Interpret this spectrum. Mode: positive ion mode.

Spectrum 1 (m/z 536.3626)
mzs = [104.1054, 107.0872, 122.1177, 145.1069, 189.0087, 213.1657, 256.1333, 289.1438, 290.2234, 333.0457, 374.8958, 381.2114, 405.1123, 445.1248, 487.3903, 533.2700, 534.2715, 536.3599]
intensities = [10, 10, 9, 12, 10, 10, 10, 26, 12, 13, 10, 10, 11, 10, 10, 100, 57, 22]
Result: Best ion formula, uncertain: C30H50NO7+. This spectrum alone may not be enough to confirm it. Some main peaks are unassigned, so the spectrum may be mixed. tR 6.1 min.

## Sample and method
Organisms in the study include: Acropora, Porites
Instrument: maXis
Transect sample: C
Method: maXis qTOF positive mode
Material: coral or algae tissue disc
Setting: Malden island
Extract: 70% methanol
Project: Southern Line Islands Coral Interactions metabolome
